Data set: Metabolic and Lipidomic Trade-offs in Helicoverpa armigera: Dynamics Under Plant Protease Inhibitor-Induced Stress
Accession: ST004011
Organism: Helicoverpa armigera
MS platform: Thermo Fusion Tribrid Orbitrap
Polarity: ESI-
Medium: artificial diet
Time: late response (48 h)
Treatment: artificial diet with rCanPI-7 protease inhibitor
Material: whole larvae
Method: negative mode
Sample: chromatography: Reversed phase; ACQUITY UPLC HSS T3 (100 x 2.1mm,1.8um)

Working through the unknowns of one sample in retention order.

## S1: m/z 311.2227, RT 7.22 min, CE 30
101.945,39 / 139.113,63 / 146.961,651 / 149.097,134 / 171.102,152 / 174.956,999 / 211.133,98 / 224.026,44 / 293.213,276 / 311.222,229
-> Tentative composition C18H31O4-. Some main peaks are unassigned, so the spectrum may be mixed.

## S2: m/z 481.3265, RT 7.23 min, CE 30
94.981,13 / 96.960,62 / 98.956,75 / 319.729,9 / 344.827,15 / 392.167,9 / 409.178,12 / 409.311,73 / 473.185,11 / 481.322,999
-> Tentative composition C28H47O4S-. The selected precursor is its M+2 isotope peak. The spectrum may be mixed.

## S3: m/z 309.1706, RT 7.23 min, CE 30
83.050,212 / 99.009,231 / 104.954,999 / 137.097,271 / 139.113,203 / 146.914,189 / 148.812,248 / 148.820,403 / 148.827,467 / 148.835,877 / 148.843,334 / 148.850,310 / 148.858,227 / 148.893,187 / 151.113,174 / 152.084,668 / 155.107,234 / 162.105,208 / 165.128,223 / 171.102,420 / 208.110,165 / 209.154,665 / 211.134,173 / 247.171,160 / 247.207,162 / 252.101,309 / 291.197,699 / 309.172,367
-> Tentative composition C17H25O5-. The call may need more than this one scan. Some main peaks are unassigned, so the spectrum may be mixed. The spectrum may be mixed.

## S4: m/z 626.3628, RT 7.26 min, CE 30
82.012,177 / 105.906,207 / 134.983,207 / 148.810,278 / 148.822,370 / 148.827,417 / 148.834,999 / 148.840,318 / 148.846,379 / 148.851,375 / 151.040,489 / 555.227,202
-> Tentative composition C33H53O11-. The selected precursor is its M+1 isotope peak.

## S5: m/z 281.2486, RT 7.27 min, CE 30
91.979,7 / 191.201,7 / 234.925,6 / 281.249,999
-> Tentative composition C18H33O2-.

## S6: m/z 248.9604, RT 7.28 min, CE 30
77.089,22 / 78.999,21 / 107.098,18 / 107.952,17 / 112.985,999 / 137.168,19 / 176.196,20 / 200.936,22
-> Likely inorganic or metal-containing ion.

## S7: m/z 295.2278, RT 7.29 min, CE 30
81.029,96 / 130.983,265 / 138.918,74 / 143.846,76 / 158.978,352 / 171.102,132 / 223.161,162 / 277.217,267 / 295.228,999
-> Composition C18H31O3-; not identified further.

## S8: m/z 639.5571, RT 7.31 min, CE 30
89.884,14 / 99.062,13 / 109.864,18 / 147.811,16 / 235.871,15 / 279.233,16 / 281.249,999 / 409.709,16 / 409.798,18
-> Tentative composition C39H75O6-.
Assigned peaks: 281.249 C18H33O2-

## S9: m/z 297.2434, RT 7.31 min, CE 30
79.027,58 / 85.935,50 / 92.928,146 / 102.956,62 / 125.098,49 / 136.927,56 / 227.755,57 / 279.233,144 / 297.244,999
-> Composition C18H33O3-; not identified further.

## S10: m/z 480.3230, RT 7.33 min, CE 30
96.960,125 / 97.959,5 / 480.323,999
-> Tentative composition C28H47O4S-. Class: Steroids and steroid derivatives. The selected precursor is its M+1 isotope peak.

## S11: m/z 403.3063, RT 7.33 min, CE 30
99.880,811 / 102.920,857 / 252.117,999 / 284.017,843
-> Tentative composition C22H43O6-. This scan alone may not settle the call. Some main peaks are unassigned, so the spectrum may be mixed.

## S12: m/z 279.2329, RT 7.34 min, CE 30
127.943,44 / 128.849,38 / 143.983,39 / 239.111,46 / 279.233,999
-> Tentative composition C18H31O2-. May be an in-source fragment.

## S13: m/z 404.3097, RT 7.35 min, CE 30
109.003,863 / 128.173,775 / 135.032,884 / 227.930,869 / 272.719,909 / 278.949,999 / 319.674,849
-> Tentative composition C22H43O6-. The selected precursor is its M+1 isotope peak.

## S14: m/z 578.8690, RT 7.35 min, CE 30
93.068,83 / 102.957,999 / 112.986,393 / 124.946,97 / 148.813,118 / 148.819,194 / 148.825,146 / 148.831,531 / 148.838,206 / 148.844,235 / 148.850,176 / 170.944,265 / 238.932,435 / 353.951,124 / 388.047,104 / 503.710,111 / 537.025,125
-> Likely inorganic or metal-containing ion.

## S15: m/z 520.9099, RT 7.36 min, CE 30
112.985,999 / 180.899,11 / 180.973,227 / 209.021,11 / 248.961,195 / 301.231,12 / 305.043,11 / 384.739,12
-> Likely inorganic or metal-containing ion.
